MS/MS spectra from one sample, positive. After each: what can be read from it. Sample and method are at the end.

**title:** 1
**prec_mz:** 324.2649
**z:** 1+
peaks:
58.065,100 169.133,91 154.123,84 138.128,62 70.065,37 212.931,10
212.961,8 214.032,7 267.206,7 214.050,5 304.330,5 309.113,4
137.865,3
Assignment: Tentative composition C18H34N3O2+. Confidence 0.78. Retention time: 283 s.
Assigned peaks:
58.065 C3H8N+
70.065 C4H8N+
138.128 C9H16N+
154.123 C9H16NO+
169.133 C9H17N2O+
267.206 C15H27N2O2+

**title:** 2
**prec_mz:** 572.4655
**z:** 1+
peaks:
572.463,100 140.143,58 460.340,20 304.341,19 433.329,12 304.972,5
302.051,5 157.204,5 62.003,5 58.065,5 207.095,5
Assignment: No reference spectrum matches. Formula: undetermined. Fragments with one fitting formula: 140.143 C9H18N+, 58.065 C3H8N+. Retention time: 223 s.

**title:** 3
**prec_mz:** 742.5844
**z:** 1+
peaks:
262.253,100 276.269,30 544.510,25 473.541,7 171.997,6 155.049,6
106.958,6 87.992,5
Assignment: Tentatively the lipid HexCer 36:2;O3 (C42H79NO9, [M+H]+). Confidence 0.57. Retention time: 215 s.
Assigned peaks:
155.049 C11H7O+
262.253 C18H32N+
276.269 C19H34N+
544.510 C36H66NO2+

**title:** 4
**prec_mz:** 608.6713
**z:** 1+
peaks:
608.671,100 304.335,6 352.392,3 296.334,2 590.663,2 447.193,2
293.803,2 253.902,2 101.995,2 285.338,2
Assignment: Tentative composition C41H86NO+. Retention time: 201 s.

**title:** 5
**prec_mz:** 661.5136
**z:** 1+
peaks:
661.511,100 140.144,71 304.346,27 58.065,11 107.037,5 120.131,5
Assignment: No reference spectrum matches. Formula: undetermined. Fragments with one fitting formula: 140.144 C9H18N+, 58.065 C3H8N+. Retention time: 212 s.

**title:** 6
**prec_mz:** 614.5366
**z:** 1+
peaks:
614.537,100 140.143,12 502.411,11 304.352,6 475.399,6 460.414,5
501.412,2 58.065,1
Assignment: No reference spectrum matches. Formula: undetermined. Fragments with one fitting formula: 140.143 C9H18N+, 58.065 C3H8N+. Retention time: 222 s.

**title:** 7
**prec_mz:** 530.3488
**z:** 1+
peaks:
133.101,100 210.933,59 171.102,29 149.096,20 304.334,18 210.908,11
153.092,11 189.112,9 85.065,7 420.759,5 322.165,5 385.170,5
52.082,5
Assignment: Ion C31H48NO6+, likely [M+NH4]+ of C31H44O6; structure open. Confidence 0.78. Retention time: 281 s.
Assigned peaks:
85.065 C5H9O+
133.101 C10H13+
149.096 C10H13O+
153.092 C9H13O2+
171.102 C9H15O3+
189.112 C9H17O4+
322.165 C17H24NO5+

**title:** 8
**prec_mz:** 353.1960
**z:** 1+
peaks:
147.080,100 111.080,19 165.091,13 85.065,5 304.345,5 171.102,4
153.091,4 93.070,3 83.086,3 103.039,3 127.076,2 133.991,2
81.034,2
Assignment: Ion C19H29O6+, likely [M+H]+ of C19H28O6; structure open. Confidence 0.90. Retention time: 242 s.
Assigned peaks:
85.065 C5H9O+
111.080 C7H11O+
147.080 C10H11O+
165.091 C10H13O2+
171.102 C9H15O3+

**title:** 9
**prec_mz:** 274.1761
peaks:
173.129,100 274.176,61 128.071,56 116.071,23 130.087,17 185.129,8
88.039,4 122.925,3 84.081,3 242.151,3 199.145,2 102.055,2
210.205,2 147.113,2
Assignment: Tentative composition C12H24N3O4+. Confidence 0.80. Retention time: 171 s.
Assigned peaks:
116.071 C5H10NO2+
128.071 C6H10NO2+
130.087 C6H12NO2+
173.129 C8H17N2O2+
185.129 C9H17N2O2+
274.176 C12H24N3O4+ (precursor)

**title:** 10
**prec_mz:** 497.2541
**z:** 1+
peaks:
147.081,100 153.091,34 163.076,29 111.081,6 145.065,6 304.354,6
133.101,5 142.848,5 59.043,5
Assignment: Tentative composition C29H37O7+. Confidence 0.74. Retention time: 169 s.
Assigned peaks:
111.081 C7H11O+
133.101 C10H13+
145.065 C10H9O+
147.081 C10H11O+
153.091 C9H13O2+
163.076 C10H11O2+

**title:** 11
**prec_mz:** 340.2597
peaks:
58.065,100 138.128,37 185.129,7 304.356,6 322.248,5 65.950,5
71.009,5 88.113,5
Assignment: Ion C18H34N3O3+, likely [M+H]+ of C18H33N3O3; structure open. Confidence 0.82. Retention time: 223 s.
Assigned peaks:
58.065 C3H8N+
138.128 C9H16N+
185.129 C9H17N2O2+
322.248 C18H32N3O2+

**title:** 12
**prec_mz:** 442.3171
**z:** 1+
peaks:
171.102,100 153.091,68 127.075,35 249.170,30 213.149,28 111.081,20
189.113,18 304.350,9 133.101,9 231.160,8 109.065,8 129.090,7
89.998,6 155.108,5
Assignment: Tentative composition C24H44NO6+. Confidence 0.83. Retention time: 197 s.
Assigned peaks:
109.065 C7H9O+
111.081 C7H11O+
127.075 C7H11O2+
129.090 C7H13O2+
133.101 C10H13+
153.091 C9H13O2+
171.102 C9H15O3+
189.113 C9H17O4+
213.149 C12H21O3+
231.160 C12H23O4+
249.170 C12H25O5+

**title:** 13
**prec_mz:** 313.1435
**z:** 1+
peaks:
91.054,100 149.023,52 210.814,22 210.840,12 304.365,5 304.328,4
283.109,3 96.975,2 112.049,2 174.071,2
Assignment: Tentatively Benzyl butyl phthalate, CCCCOC(=O)c1ccccc1C(=O)OCc1ccccc1 or a related isomer (C19H20O4, [M+H]+). Confidence 0.66. Retention time: 202 s.
Assigned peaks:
91.054 C7H7+
149.023 C8H5O3+
Chance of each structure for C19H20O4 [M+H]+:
Benzyl butyl phthalate, CCCCOC(=O)c1ccccc1C(=O)OCc1ccccc1 (66%)
other (34%)

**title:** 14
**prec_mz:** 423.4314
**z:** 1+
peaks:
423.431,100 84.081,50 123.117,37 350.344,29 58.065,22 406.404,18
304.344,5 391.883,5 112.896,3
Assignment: Likely N-(2,2,6,6-tetramethylpiperidin-4-yl)octadecanamide, CCCCCCCCCCCCCCCCCC(=O)NC1CC(C)(C)NC(C)(C)C1 or a close isomer (C27H54N2O, [M+H]+). Likely class: Fatty Acyls. Confidence 0.75. Retention time: 260 s.
Assigned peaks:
58.065 C3H8N+
84.081 C5H10N+
123.117 C9H15+
350.344 C23H44NO+
406.404 C27H52NO+
423.431 C27H55N2O+ (precursor)
Chance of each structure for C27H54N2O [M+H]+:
N-(2,2,6,6-tetramethylpiperidin-4-yl)octadecanamide, CCCCCCCCCCCCCCCCCC(=O)NC1CC(C)(C)NC(C)(C)C1 (75%)
other (25%)

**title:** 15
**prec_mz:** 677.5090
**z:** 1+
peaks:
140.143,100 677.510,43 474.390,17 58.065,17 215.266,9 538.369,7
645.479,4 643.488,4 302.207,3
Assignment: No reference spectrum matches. Formula: undetermined. Fragments with one fitting formula: 140.143 C9H18N+, 58.065 C3H8N+. Retention time: 229 s.

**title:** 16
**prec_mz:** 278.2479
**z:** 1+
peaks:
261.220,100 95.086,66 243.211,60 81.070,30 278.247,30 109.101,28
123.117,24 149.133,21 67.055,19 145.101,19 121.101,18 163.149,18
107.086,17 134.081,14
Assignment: Composition C18H32NO+; not identified further. Confidence 0.96. Retention time: 177 s.
Assigned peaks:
67.055 C5H7+
81.070 C6H9+
95.086 C7H11+
107.086 C8H11+
109.101 C8H13+
121.101 C9H13+
123.117 C9H15+
145.101 C11H13+
149.133 C11H17+
163.149 C12H19+
243.211 C18H27+
278.247 C18H32NO+ (precursor)

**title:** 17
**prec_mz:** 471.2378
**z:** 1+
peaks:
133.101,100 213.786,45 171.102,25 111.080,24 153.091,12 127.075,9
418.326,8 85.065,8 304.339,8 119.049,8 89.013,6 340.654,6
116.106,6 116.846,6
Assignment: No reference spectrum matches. Formula: undetermined. Fragments with one fitting formula: 171.102 C9H15O3+, 133.101 C10H13+, 111.080 C7H11O+, 85.065 C5H9O+. Retention time: 169 s.

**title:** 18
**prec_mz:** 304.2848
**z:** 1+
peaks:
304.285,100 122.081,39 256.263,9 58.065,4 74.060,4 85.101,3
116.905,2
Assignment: Tentatively N,N-bis(2-hydroxyethyl)tridecan-1-amine oxide, CCCCCCCCCCCCC[N+]([O-])(CCO)CCO or a related isomer (C17H37NO3, [M+H]+). Confidence 0.61. Retention time: 286 s.
Assigned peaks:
58.065 C3H8N+
74.060 C3H8NO+
85.101 C6H13+
122.081 C4H12NO3+
256.263 C16H34NO+
304.285 C17H38NO3+ (precursor)
Chance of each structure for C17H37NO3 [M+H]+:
N,N-bis(2-hydroxyethyl)tridecan-1-amine oxide, CCCCCCCCCCCCC[N+]([O-])(CCO)CCO (61%)
other (39%)

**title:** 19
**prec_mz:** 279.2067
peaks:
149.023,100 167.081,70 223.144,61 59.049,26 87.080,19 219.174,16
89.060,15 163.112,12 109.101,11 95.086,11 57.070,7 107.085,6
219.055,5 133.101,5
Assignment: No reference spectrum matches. Formula: undetermined. Precursor loses C4H8 to 223.144. Fragments with one fitting formula: 133.101 C10H13+, 109.101 C8H13+, 107.085 C8H11+, 95.086 C7H11+, 89.060 C4H9O2+, 87.080 C5H11O+, 59.049 C3H7O+, 57.070 C4H9+. Retention time: 169 s.

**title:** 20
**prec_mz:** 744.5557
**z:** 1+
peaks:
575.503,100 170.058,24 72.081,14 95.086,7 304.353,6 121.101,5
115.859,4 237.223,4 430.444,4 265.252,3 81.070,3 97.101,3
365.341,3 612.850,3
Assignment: Ion C41H79NO8P+, likely [M+H]+ of C41H78NO8P; structure open. Confidence 0.94. Retention time: 198 s.
Assigned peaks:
72.081 C4H10N+
95.086 C7H11+
121.101 C9H13+
170.058 C4H13NO4P+
575.503 C37H67O4+
Chance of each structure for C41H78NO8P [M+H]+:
CCCCCCC=CCCCCCCCCCC(=O)OC(COC(=O)CCCCCCCC=CCCCCCC)COP(=O)(O)OCCN(C)C (15%)
CCCCCCC=CCCCCCCCC(=O)OC(COC(=O)CCCCCCCC=CCCCCCCCC)COP(=O)(O)OCCN(C)C (11%)
other (74%)

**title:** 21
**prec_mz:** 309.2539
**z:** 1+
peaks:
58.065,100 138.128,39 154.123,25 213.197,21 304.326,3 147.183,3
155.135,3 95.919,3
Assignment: Tentative composition C18H33N2O2+. Confidence 0.53. Retention time: 245 s.
Assigned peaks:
58.065 C3H8N+
138.128 C9H16N+
154.123 C9H16NO+
213.197 C12H25N2O+

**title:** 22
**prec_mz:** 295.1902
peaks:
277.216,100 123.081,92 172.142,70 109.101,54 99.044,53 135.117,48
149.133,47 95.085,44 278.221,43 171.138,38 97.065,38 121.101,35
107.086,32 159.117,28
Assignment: Tentative composition C17H27O4+. Confidence 0.73. Retention time: 169 s.
Assigned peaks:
95.085 C7H11+
97.065 C6H9O+
99.044 C5H7O2+
107.086 C8H11+
109.101 C8H13+
121.101 C9H13+
123.081 C8H11O+
135.117 C10H15+
149.133 C11H17+
159.117 C12H15+
171.138 C10H19O2+

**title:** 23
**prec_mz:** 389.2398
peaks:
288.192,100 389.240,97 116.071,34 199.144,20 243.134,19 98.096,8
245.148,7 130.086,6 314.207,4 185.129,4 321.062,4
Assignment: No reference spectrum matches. Formula candidates: C17H33N4O6+ (88% of fragment height). The first would be C17H32N4O6 as [M+H]+. Under C17H33N4O6+: peaks explained: 288.192 C13H26N3O4+, 243.134 C11H19N2O4+, 199.144 C10H19N2O2+, 130.086 C6H12NO2+, 116.071 C5H10NO2+, 98.096 C6H12N+. Retention time: 173 s.

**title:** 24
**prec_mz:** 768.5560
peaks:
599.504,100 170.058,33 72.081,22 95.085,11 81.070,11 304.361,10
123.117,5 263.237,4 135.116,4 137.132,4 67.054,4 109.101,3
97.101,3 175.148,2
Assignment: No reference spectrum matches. Formula: undetermined. Fragments with one fitting formula: 95.085 C7H11+, 81.070 C6H9+, 72.081 C4H10N+. Retention time: 194 s.

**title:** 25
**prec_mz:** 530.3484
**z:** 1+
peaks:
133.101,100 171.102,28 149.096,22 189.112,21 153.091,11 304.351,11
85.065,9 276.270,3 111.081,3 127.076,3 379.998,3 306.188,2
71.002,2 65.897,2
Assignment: Ion C31H48NO6+, likely [M+NH4]+ of C31H44O6; structure open. Confidence 0.86. Retention time: 217 s.
Assigned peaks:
85.065 C5H9O+
133.101 C10H13+
149.096 C10H13O+
153.091 C9H13O2+
171.102 C9H15O3+
189.112 C9H17O4+

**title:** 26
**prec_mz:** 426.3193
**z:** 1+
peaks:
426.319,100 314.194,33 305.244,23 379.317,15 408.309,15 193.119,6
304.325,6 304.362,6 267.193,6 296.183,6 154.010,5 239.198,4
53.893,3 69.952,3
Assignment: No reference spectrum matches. Formula candidates: C22H45NNaO5+ (72% of fragment height). Precursor loses H2O to 408.309. Retention time: 180 s.

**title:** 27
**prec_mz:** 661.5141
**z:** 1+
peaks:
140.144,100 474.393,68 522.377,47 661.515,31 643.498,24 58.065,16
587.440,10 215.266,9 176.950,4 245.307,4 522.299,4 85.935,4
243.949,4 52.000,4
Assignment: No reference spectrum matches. Formula: undetermined. Fragments with one fitting formula: 140.144 C9H18N+, 58.065 C3H8N+. Retention time: 237 s.

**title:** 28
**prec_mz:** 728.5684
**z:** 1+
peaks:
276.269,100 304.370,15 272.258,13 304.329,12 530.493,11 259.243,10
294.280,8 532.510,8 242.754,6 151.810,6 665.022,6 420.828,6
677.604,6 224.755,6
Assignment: Tentative composition C41H78NO9+. Confidence 0.88. Retention time: 216 s.
Assigned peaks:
259.243 C19H31+
272.258 C16H34NO2+
276.269 C19H34N+
294.280 C19H36NO+
530.493 C35H64NO2+
532.510 C35H66NO2+

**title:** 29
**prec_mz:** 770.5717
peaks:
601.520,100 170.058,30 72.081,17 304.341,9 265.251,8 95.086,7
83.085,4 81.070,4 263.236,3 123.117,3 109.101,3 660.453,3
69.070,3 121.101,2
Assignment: Ion C43H81NO8P+, likely [M+H]+ of C43H80NO8P; structure open. Confidence 0.98. Retention time: 190 s.
Assigned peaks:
72.081 C4H10N+
81.070 C6H9+
83.085 C6H11+
95.086 C7H11+
170.058 C4H13NO4P+
265.251 C18H33O+
601.520 C39H69O4+
Chance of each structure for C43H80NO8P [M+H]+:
PE-NMe2(18:2(9Z,12Z)/18:1(9Z)), CCCCCC=CCC=CCCCCCCCC(=O)OCC(COP(=O)(O)OCCN(C)C)OC(=O)CCCCCCCC=CCCCCCCCC (30%)
PE-NMe2(16:1(9Z)/20:2(11Z,14Z)), CCCCCC=CCC=CCCCCCCCCCC(=O)OC(COC(=O)CCCCCCCC=CCCCCCC)COP(=O)(O)OCCN(C)C (6%)
PE-NMe2(20:2(11Z,14Z)/16:1(9Z)), CCCCCC=CCC=CCCCCCCCCCC(=O)OCC(COP(=O)(O)OCCN(C)C)OC(=O)CCCCCCCC=CCCCCCC (5%)
PE-NMe2(14:1(9Z)/22:2(13Z,16Z)), CCCCC=CCCCCCCCC(=O)OCC(COP(=O)(O)OCCN(C)C)OC(=O)CCCCCCCCCCCC=CCC=CCCCCC (4%)
PE-NMe2(22:2(13Z,16Z)/14:1(9Z)), CCCCC=CCCCCCCCC(=O)OC(COC(=O)CCCCCCCCCCCC=CCC=CCCCCC)COP(=O)(O)OCCN(C)C (4%)
other (51%)

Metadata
Sample origin: Komagataella phaffii
Acquired on: Q Exactive HF
Preparation in this study: Yeast lipid extract; 2D LC with HILIC (BEH Amide) void volume passed to RP (HSS T3) column; Q Exactive HF, data-dependent MS/MS, positive mode.
Material: yeast cells lipid extract
Method: 2D HILIC-RP LC-MS/MS, positive mode, Q Exactive HF, data-dependent
Title: Komagataella phaffii lipids 2D RP HILIC
Tags: yeast, RP, HILIC, lipids
Repository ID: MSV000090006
